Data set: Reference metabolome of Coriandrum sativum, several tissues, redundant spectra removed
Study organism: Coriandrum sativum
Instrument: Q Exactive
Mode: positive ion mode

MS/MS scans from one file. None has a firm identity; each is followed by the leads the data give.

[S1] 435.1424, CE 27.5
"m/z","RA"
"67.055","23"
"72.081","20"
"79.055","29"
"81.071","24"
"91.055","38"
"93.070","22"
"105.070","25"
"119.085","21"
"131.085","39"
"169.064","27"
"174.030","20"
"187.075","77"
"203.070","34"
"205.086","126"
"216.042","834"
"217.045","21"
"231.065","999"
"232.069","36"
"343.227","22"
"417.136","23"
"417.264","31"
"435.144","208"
Best ion formula, uncertain: C25H23O7+.
Peak assignments: 435.144 = C25H23O7+ precursor; 231.065 = C13H11O4+; 216.042 = C12H8O4+•; 205.086 = C12H13O3+; 187.075 = C12H11O2+

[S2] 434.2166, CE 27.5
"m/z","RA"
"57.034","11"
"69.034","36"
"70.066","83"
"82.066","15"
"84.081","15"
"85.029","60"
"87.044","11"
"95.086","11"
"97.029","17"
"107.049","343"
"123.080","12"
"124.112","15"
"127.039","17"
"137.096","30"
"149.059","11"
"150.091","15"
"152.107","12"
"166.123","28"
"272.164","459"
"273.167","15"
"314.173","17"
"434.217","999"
Ion C23H32NO7+, likely [M+H]+ of C23H31NO7; structure open.
Peak assignments: 434.217 = C23H32NO7+ precursor; 272.164 = C17H22NO2+ loss of C6H10O5; 166.123 = C10H16NO+; 137.096 = C9H13O+; 107.049 = C7H7O+; 85.029 = C4H5O2+; 70.066 = C4H8N+; 69.034 = C4H5O+

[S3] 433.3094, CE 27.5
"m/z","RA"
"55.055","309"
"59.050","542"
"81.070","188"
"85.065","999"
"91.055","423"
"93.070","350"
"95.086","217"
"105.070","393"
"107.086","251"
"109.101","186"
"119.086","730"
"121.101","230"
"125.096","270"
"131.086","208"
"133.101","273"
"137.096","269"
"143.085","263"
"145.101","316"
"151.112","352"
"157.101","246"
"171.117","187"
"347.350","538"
Best ion formula, uncertain: C30H41O2+.
Peak assignments: 171.117 = C13H15+; 157.101 = C12H13+; 151.112 = C10H15O+; 145.101 = C11H13+; 143.085 = C11H11+; 137.096 = C9H13O+; 133.101 = C10H13+; 131.086 = C10H11+; 125.096 = C8H13O+; 121.101 = C9H13+; 119.086 = C9H11+; 109.101 = C8H13+; 107.086 = C8H11+; 105.070 = C8H9+; 95.086 = C7H11+; 93.070 = C7H9+; 91.055 = C7H7+; 85.065 = C5H9O+; 81.070 = C6H9+; 59.050 = C3H7O+; 55.055 = C4H7+
Chance of each structure for C30H42O3 [M+H-H2O]+: CC(C=CC=C(C)C=CC1=C(C)CC(O)CC1(C)C)=CC=CC=C(C)C=CC(=O)C(C)(C)O: 6%; CC(C=CC=C(C)C=CC12OC1(C)CC(O)CC2(C)C)=CC=CC=C(C)C=CC=C(C)CO (in silico): 5%; other: 89%

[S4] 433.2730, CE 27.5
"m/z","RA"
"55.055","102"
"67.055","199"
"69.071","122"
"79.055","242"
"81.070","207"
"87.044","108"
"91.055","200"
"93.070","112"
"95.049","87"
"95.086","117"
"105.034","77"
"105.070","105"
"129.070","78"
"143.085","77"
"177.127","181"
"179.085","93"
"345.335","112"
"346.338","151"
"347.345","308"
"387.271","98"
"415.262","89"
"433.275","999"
Best ion formula, uncertain: C29H37O3+.
Peak assignments: 433.275 = C29H37O3+ precursor; 179.085 = C14H11+; 177.127 = C12H17O+; 143.085 = C11H11+; 129.070 = C10H9+; 105.070 = C8H9+; 105.034 = C7H5O+; 95.086 = C7H11+; 95.049 = C6H7O+; 93.070 = C7H9+; 91.055 = C7H7+; 87.044 = C4H7O2+; 81.070 = C6H9+; 79.055 = C6H7+; 69.071 = C5H9+; 67.055 = C5H7+; 55.055 = C4H7+

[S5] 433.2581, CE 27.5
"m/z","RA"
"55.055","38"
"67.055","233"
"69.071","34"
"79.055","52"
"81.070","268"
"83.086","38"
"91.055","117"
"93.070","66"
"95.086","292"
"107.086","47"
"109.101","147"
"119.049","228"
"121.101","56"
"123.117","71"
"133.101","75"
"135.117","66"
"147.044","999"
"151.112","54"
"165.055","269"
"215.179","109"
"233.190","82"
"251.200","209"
Ion C25H37O6+, likely [M+H]+ of C25H36O6; structure open.
Peak assignments: 251.200 = C16H27O2+ loss of C9H10O4; 233.190 = C16H25O+; 215.179 = C16H23+; 165.055 = C9H9O3+; 151.112 = C10H15O+; 147.044 = C9H7O2+; 135.117 = C10H15+; 133.101 = C10H13+; 123.117 = C9H15+; 121.101 = C9H13+; 119.049 = C8H7O+; 109.101 = C8H13+; 107.086 = C8H11+; 95.086 = C7H11+; 93.070 = C7H9+; 91.055 = C7H7+; 81.070 = C6H9+; 79.055 = C6H7+; 67.055 = C5H7+

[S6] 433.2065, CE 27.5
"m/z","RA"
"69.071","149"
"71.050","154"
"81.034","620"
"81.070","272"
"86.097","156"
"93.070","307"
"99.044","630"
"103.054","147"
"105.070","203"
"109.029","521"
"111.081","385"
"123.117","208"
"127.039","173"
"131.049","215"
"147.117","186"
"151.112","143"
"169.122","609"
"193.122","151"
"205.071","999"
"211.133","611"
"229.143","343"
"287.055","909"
Ranked ion formulas (unconfirmed): C21H29N4O6+, score 0.12. Fragments with one fitting formula: 151.112 C10H15O+, 147.117 C11H15+, 127.039 C6H7O3+, 123.117 C9H15+, 111.081 C7H11O+, 109.029 C6H5O2+, 105.070 C8H9+, 103.054 C8H7+, 99.044 C5H7O2+, 93.070 C7H9+, 86.097 C5H12N+, 81.070 C6H9+, 81.034 C5H5O+, 71.050 C4H7O+, 69.071 C5H9+. Commonly read as 86.097 (leucine or isoleucine immonium), though other structures fit.

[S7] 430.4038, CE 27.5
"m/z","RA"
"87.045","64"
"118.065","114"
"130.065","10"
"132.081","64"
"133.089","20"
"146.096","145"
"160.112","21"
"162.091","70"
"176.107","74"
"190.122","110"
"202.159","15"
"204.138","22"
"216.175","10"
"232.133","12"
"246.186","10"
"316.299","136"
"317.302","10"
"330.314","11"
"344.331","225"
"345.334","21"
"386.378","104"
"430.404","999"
Best ion formula, uncertain: C29H52NO+.
Peak assignments: 430.404 = C29H52NO+ precursor; 386.378 = C27H48N+ loss of C2H4O; 344.331 = C24H42N+ loss of C5H10O; 316.299 = C22H38N+ loss of C7H14O; 246.186 = C16H24NO+ loss of C13H28; 216.175 = C15H22N+; 202.159 = C14H20N+; 190.122 = C12H16NO+; 176.107 = C11H14NO+; 162.091 = C10H12NO+; 160.112 = C11H14N+; 146.096 = C10H12N+; 132.081 = C9H10N+; 130.065 = C9H8N+; 118.065 = C8H8N+

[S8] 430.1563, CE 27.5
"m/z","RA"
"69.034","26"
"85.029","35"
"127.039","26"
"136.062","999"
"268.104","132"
Tentatively Nc1ncnc2c1ncn2C1OC(CO)C(OC2OC(CO)C(O)C(O)C2O)C1O or a related isomer (C16H23N5O9, [M+H]+).
Peak assignments: 136.062 = C5H6N5+
Chance of each structure for C16H23N5O9 [M+H]+: Nc1ncnc2c1ncn2C1OC(CO)C(OC2OC(CO)C(O)C(O)C2O)C1O: 24%; Nc1ncnc2c1ncn2C1OC(COC2OC(CO)C(O)C(O)C2O)C(O)C1O (in silico): 7%; other: 69%

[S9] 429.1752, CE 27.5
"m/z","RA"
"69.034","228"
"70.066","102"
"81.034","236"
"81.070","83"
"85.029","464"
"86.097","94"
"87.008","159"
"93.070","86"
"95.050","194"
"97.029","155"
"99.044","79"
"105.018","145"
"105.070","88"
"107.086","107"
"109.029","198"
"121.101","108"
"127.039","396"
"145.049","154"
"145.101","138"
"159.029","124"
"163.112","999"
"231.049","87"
Fragments with one fitting formula: 145.101 C11H13+, 127.039 C6H7O3+, 121.101 C9H13+, 109.029 C6H5O2+, 107.086 C8H11+, 105.070 C8H9+, 105.018 C3H5O4+, 99.044 C5H7O2+, 97.029 C5H5O2+, 95.050 C6H7O+, 93.070 C7H9+, 87.008 C3H3O3+, 86.097 C5H12N+, 85.029 C4H5O2+, 81.070 C6H9+, 81.034 C5H5O+, 70.066 C4H8N+, 69.034 C4H5O+.

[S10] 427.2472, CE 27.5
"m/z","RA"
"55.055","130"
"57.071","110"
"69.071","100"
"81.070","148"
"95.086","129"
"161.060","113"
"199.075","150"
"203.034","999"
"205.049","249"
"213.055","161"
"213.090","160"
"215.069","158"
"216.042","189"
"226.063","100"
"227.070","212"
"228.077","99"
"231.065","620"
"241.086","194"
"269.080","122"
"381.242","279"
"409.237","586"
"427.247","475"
Best ion formula, uncertain: C26H35O5+.
Peak assignments: 427.247 = C26H35O5+ precursor; 409.237 = C26H33O4+ loss of H2O; 381.242 = C25H33O3+ loss of CH2O2; 269.080 = C16H13O4+ loss of C10H22O; 241.086 = C15H13O3+ loss of C11H22O2; 231.065 = C13H11O4+ loss of C13H24O; 227.070 = C14H11O3+; 226.063 = C14H10O3+•; 216.042 = C12H8O4+•; 213.090 = C14H13O2+; 213.055 = C13H9O3+; 203.034 = C11H7O4+; 199.075 = C13H11O2+; 161.060 = C10H9O2+; 95.086 = C7H11+; 81.070 = C6H9+; 69.071 = C5H9+; 57.071 = C4H9+; 55.055 = C4H7+

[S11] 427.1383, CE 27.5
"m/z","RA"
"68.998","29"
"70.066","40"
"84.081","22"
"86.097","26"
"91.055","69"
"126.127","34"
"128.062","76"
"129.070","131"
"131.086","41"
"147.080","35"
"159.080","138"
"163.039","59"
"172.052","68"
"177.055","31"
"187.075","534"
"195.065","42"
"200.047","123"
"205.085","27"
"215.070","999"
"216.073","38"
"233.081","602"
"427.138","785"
Ion C23H23O8+, likely [M+H]+ of C23H22O8; structure open.
Peak assignments: 427.138 = C23H23O8+ precursor; 233.081 = C13H13O4+ loss of C10H10O4; 215.070 = C13H11O3+; 200.047 = C12H8O3+•; 195.065 = C10H11O4+; 187.075 = C12H11O2+; 163.039 = C9H7O3+; 159.080 = C11H11O+; 131.086 = C10H11+; 129.070 = C10H9+; 91.055 = C7H7+

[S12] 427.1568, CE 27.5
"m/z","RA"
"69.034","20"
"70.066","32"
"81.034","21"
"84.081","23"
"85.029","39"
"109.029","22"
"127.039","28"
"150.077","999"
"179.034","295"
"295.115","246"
Ion C16H23N6O8+, likely [M+H]+ of C16H22N6O8; structure open.
Peak assignments: 179.034 = C9H7O4+
Chance of each structure for C16H22N6O8 [M+H]+: CC(O)C(NC(=O)N(C)c1ncnc2c1ncn2C1OC(CO)C(O)C1O)C(=O)O: 51%; other: 49%

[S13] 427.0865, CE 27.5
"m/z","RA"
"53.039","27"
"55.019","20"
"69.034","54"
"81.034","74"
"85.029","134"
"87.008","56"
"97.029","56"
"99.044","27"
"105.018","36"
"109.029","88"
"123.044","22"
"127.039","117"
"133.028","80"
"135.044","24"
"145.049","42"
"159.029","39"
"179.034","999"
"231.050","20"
Tentatively O=C(O)CC(=O)OCC1OC(Oc2cc3ccc(=O)oc3cc2O)C(O)C(O)C1O or a related isomer (C18H18O12, [M+H]+).
Peak assignments: 179.034 = C9H7O4+; 145.049 = C6H9O4+; 133.028 = C8H5O2+; 127.039 = C6H7O3+; 109.029 = C6H5O2+; 97.029 = C5H5O2+; 87.008 = C3H3O3+; 85.029 = C4H5O2+; 81.034 = C5H5O+; 69.034 = C4H5O+
Chance of each structure for C18H18O12 [M+H]+: O=C(O)CC(=O)OCC1OC(Oc2cc3ccc(=O)oc3cc2O)C(O)C(O)C1O: 16%; O=C(O)CC(=O)OCC1OC(Oc2c(O)ccc3ccc(=O)oc23)C(O)C(O)C1O (in silico): 6%; O=C(O)CC(=O)OCC1OC(Oc2ccc3ccc(=O)oc3c2O)C(O)C(O)C1O (in silico): 6%; other: 72%

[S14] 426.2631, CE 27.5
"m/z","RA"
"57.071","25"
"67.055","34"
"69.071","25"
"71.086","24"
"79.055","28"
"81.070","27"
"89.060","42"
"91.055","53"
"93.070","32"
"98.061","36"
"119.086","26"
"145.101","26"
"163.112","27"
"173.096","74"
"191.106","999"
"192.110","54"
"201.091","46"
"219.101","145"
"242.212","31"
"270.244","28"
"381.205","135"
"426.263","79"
Ion C26H36NO4+, likely [M+NH4]+ of C26H32O4; structure open.
Peak assignments: 426.263 = C26H36NO4+ precursor; 381.205 = C24H29O4+ loss of C2H7N; 219.101 = C13H15O3+; 201.091 = C13H13O2+; 191.106 = C12H15O2+; 173.096 = C12H13O+; 91.055 = C7H7+

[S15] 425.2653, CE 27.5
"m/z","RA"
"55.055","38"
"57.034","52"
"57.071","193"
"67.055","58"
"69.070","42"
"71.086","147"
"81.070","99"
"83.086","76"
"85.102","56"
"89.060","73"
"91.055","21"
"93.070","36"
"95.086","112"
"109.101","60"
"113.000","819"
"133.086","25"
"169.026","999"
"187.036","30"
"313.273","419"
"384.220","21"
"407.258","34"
Tentatively CCCCCCCCCCCCCCCC(=O)OCC(O)COP(=O)(O)OC or a related isomer (C20H41O7P, [M+H]+). Class: Glycerophospholipids.
Peak assignments: 313.273 = C19H37O3+ loss of CH5O4P; 169.026 = C4H10O5P+; 113.000 = CH6O4P+; 109.101 = C8H13+; 95.086 = C7H11+; 89.060 = C4H9O2+; 85.102 = C6H13+; 83.086 = C6H11+; 81.070 = C6H9+; 71.086 = C5H11+; 69.070 = C5H9+; 67.055 = C5H7+; 57.071 = C4H9+; 57.034 = C3H5O+
Chance of each structure for C20H41O7P [M+H]+: CCCCCCCCCCCCCCCC(=O)OCC(O)COP(=O)(O)OC: 68%; CCCCCCCCCCCCCCCC(=O)OC(CO)COP(=O)(O)OC (in silico): 3%; other: 29%

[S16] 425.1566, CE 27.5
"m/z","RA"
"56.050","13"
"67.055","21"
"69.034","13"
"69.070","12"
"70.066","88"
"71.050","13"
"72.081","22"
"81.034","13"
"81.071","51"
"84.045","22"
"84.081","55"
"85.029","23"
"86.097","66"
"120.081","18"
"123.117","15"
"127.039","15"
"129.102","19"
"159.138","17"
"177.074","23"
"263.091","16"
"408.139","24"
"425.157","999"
Ranked ion formulas (unconfirmed): C20H21N6O5+, score 0.21. Fragments with one fitting formula: 159.138 C9H19O2+, 129.102 C6H13N2O+, 127.039 C6H7O3+, 123.117 C9H15+, 120.081 C8H10N+, 86.097 C5H12N+, 85.029 C4H5O2+, 84.081 C5H10N+, 84.045 C4H6NO+, 81.071 C6H9+, 81.034 C5H5O+, 72.081 C4H10N+, 71.050 C4H7O+, 70.066 C4H8N+, 69.070 C5H9+, 69.034 C4H5O+, 67.055 C5H7+. Commonly read as 120.081 (phenylalanine immonium), 86.097 (leucine or isoleucine immonium), 84.081 (lysine or pipecolate immonium), though other structures fit.

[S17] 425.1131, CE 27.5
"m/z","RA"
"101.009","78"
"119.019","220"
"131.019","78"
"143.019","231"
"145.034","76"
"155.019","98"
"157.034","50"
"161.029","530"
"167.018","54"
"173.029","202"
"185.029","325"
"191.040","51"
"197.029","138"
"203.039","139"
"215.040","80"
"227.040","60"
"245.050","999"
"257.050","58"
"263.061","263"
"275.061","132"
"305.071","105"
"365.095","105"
Losses from the precursor: C6H10O5 to 263.061, C6H12O6 to 245.050.

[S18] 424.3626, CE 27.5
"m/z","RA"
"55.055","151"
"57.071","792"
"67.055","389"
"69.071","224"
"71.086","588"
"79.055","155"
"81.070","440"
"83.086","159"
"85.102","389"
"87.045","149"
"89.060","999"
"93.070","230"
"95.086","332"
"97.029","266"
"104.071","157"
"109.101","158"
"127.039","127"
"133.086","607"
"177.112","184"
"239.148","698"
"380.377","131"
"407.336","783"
Tentatively Laureth-5, CCCCCCCCCCCCOCCOCCOCCOCCOCCO or a related isomer (C22H46O6, [M+NH4]+).
Peak assignments: 407.336 = C22H47O6+ loss of NH3; 239.148 = C10H23O6+ loss of C12H27N; 127.039 = C6H7O3+; 109.101 = C8H13+; 97.029 = C5H5O2+; 95.086 = C7H11+; 93.070 = C7H9+; 87.045 = C4H7O2+; 85.102 = C6H13+; 83.086 = C6H11+; 81.070 = C6H9+; 79.055 = C6H7+; 71.086 = C5H11+; 69.071 = C5H9+; 67.055 = C5H7+; 57.071 = C4H9+; 55.055 = C4H7+
Chance of each structure for C22H46O6 [M+NH4]+: Laureth-5, CCCCCCCCCCCCOCCOCCOCCOCCOCCO: 52%; other: 48%

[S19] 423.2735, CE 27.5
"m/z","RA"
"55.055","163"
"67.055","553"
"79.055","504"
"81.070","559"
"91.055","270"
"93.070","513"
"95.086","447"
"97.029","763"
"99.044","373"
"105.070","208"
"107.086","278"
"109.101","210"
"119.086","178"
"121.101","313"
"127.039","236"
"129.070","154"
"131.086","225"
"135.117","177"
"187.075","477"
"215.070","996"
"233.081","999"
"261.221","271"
The ion is C24H39O6+.
Peak assignments: 261.221 = C18H29O+ loss of C6H10O5; 215.070 = C13H11O3+; 187.075 = C12H11O2+; 135.117 = C10H15+; 131.086 = C10H11+; 129.070 = C10H9+; 127.039 = C6H7O3+; 121.101 = C9H13+; 119.086 = C9H11+; 109.101 = C8H13+; 107.086 = C8H11+; 105.070 = C8H9+; 99.044 = C5H7O2+; 97.029 = C5H5O2+; 95.086 = C7H11+; 93.070 = C7H9+; 91.055 = C7H7+; 81.070 = C6H9+; 79.055 = C6H7+; 67.055 = C5H7+; 55.055 = C4H7+

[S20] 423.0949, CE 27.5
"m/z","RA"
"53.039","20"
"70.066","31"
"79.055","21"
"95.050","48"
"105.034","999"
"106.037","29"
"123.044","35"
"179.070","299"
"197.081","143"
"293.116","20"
Ranked ion formulas (unconfirmed): C19H20ClN2O7+, score 0.33.

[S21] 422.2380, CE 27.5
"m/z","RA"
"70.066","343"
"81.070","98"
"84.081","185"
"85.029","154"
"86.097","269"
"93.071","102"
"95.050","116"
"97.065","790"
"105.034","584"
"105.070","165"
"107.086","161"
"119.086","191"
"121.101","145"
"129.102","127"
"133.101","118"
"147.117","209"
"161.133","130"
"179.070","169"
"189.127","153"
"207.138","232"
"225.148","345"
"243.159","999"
Best ion formula, uncertain: C19H36NO9+.
Peak assignments: 243.159 = C13H23O4+ loss of C6H13NO5; 225.148 = C13H21O3+ loss of C6H15NO6; 207.138 = C13H19O2+; 189.127 = C13H17O+; 179.070 = C10H11O3+; 161.133 = C12H17+; 147.117 = C11H15+; 133.101 = C10H13+; 121.101 = C9H13+; 119.086 = C9H11+; 107.086 = C8H11+; 105.070 = C8H9+; 105.034 = C7H5O+; 97.065 = C6H9O+; 95.050 = C6H7O+; 93.071 = C7H9+; 85.029 = C4H5O2+; 81.070 = C6H9+

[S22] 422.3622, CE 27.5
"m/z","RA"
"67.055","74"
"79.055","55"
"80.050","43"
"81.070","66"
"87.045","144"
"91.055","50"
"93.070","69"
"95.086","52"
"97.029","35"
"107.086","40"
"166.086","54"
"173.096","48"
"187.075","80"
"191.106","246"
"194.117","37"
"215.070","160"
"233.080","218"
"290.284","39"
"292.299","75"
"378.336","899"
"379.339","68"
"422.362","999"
Best ion formula, uncertain: C26H48NO3+.
Peak assignments: 422.362 = C26H48NO3+ precursor; 378.336 = C24H44NO2+ loss of C2H4O; 290.284 = C20H36N+ loss of C6H12O3; 194.117 = C11H16NO2+; 191.106 = C12H15O2+; 173.096 = C12H13O+; 166.086 = C9H12NO2+; 107.086 = C8H11+; 95.086 = C7H11+; 93.070 = C7H9+; 91.055 = C7H7+; 87.045 = C4H7O2+; 81.070 = C6H9+; 80.050 = C5H6N+; 79.055 = C6H7+; 67.055 = C5H7+
